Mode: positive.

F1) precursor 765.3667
m/z:113.060 rel_int:100 id:C6H9O2+
m/z:131.082 rel_int:73 id:C5H11N2O2+
m/z:173.092 rel_int:35
m/z:96.045 rel_int:31 id:C5H6NO+
m/z:95.049 rel_int:27 id:C6H7O+
m/z:67.055 rel_int:23 id:C5H7+
m/z:114.055 rel_int:20 id:C5H8NO2+
m/z:129.066 rel_int:20 id:C5H9N2O2+
m/z:397.197 rel_int:17
m/z:85.065 rel_int:15 id:C5H9O+
m/z:509.249 rel_int:15
m/z:369.178 rel_int:13
m/z:86.060 rel_int:12 id:C4H8NO+
m/z:765.361 rel_int:9 id:C33H54N6NaO13+ (precursor)
m/z:240.098 rel_int:7
m/z:307.126 rel_int:6
m/z:285.144 rel_int:6
m/z:68.050 rel_int:3
m/z:241.119 rel_int:3
ID: C33H54N6NaO13+; most likely C33H54N6O13 as [M+Na]+. No structure assigned. Another ion of the same compound would help confirm this. Retention time: 3.1 min.

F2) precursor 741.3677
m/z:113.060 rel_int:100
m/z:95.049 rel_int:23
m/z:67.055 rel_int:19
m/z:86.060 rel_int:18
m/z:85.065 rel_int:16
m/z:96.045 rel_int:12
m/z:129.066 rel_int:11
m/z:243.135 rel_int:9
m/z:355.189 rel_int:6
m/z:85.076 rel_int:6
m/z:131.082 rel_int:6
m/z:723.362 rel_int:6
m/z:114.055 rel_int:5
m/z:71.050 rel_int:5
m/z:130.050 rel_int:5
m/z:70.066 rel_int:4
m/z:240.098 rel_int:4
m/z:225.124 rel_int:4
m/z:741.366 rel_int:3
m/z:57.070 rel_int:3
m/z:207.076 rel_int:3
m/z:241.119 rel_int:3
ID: Fragments with one fitting formula: 114.055 C5H8NO2+, 86.060 C4H8NO+, 85.076 C4H9N2+, 67.055 C5H7+. No formula scored well. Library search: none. Retention time: 2.8 min.

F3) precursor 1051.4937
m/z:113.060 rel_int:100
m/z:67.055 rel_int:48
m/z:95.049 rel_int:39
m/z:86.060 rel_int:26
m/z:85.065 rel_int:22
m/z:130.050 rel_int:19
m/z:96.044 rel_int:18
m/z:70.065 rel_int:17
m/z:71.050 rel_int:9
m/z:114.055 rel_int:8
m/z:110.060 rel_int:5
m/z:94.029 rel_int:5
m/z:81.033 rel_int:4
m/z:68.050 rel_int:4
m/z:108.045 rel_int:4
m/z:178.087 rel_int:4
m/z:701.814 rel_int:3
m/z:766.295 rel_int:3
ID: Fragments with one fitting formula: 130.050 C5H8NO3+, 114.055 C5H8NO2+, 86.060 C4H8NO+, 70.065 C4H8N+, 67.055 C5H7+. No formula scored well. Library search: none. Retention time: 2.9 min.

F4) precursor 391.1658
m/z:391.164 rel_int:100 id:C23H23N2O4+ (precursor)
m/z:198.092 rel_int:47 id:C13H12NO+
m/z:171.081 rel_int:34 id:C12H11O+
m/z:143.086 rel_int:20 id:C11H11+
m/z:244.096 rel_int:14 id:C14H14NO3+
m/z:345.160 rel_int:6 id:C22H21N2O2+ loss of CH2O2
m/z:153.070 rel_int:6 id:C12H9+
m/z:130.065 rel_int:3 id:C9H8N+
m/z:128.062 rel_int:3
m/z:120.081 rel_int:1
m/z:96.044 rel_int:1
ID: C23H23N2O4+; most likely C23H22N2O4 as [M+H]+. No structure assigned. Retention time: 3.0 min.

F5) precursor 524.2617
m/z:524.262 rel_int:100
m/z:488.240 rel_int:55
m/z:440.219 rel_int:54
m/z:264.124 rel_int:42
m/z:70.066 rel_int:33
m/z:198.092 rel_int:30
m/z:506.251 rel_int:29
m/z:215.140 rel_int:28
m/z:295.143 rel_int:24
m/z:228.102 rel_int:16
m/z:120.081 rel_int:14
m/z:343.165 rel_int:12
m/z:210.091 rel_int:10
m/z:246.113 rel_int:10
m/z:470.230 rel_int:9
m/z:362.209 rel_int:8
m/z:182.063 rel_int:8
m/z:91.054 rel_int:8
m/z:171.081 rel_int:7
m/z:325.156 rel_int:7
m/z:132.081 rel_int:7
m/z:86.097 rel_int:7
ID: Neutral losses: H2O to 506.251, 2 H2O to 488.240, 3 H2O to 470.230, C6H10O5 to 362.209. Fragments with one fitting formula: 132.081 C9H10N+, 86.097 C5H12N+, 70.066 C4H8N+. Formula candidates: C25H38N3O9+ 0.10. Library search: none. Retention time: 2.9 min.

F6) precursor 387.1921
m/z:387.191 rel_int:100 id:C21H27N2O5+ (precursor)
m/z:228.102 rel_int:36 id:C14H14NO2+
m/z:120.081 rel_int:21 id:C8H10N+
m/z:357.182 rel_int:13 id:C20H25N2O4+ loss of CH2O
m/z:210.091 rel_int:11 id:C14H12NO+
m/z:210.113 rel_int:10 id:C11H16NO3+
m/z:113.060 rel_int:9 id:C6H9O2+
m/z:69.034 rel_int:8 id:C4H5O+
m/z:289.157 rel_int:6 id:C16H21N2O3+ loss of C5H6O2
m/z:369.180 rel_int:6 id:C21H25N2O4+ loss of H2O
m/z:91.054 rel_int:5 id:C7H7+
m/z:99.044 rel_int:5 id:C5H7O2+
m/z:341.187 rel_int:4 id:C20H25N2O3+ loss of CH2O2
m/z:198.091 rel_int:4 id:C13H12NO+
m/z:339.171 rel_int:4 id:C20H23N2O3+ loss of CH4O2
m/z:81.034 rel_int:4 id:C5H5O+
m/z:95.049 rel_int:3 id:C6H7O+
m/z:359.196 rel_int:2 id:C20H27N2O4+ loss of CO
m/z:183.081 rel_int:2 id:C13H11O+
m/z:86.097 rel_int:2 id:C5H12N+
m/z:201.091 rel_int:2 id:C13H13O2+
m/z:164.107 rel_int:2 id:C10H14NO+
ID: C21H27N2O5+; most likely C21H26N2O5 as [M+H]+. No structure assigned. Retention time: 3.0 min.

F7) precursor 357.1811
m/z:357.182 rel_int:100 id:C20H25N2O4+ (precursor)
m/z:198.092 rel_int:40 id:C13H12NO+
m/z:171.081 rel_int:27 id:C12H11O+
m/z:143.086 rel_int:15 id:C11H11+
m/z:210.113 rel_int:13 id:C11H16NO3+
m/z:311.175 rel_int:11 id:C19H23N2O2+ loss of CH2O2
m/z:164.107 rel_int:9 id:C10H14NO+
m/z:153.070 rel_int:4 id:C12H9+
m/z:130.065 rel_int:4 id:C9H8N+
m/z:128.062 rel_int:3
m/z:175.087 rel_int:2 id:C10H11N2O+
m/z:244.097 rel_int:2 id:C14H14NO3+
m/z:96.045 rel_int:1
m/z:129.070 rel_int:1
m/z:86.097 rel_int:1
ID: C20H25N2O4+; most likely C20H24N2O4 as [M+H]+. No structure assigned. Retention time: 3.0 min.

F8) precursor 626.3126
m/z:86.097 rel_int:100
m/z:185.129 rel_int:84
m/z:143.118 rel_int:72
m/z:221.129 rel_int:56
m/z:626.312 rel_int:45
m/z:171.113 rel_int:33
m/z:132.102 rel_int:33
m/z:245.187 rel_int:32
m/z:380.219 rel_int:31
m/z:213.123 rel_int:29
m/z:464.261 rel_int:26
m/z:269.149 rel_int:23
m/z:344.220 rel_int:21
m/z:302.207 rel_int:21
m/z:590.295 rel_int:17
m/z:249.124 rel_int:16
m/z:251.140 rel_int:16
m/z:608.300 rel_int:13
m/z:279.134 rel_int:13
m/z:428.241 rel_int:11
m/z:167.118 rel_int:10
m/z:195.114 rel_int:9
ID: Neutral losses: H2O to 608.300, 2 H2O to 590.295, C6H10O5 to 464.261, C12H20O10 to 302.207. Fragments with one fitting formula: 86.097 C5H12N+. No formula scored well. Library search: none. Retention time: 2.9 min.

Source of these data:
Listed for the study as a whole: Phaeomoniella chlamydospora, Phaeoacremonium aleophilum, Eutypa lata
Mass spectrometer: Q Exactive
This injection: material: fungal culture extract
Dataset: Fungal Siderophores
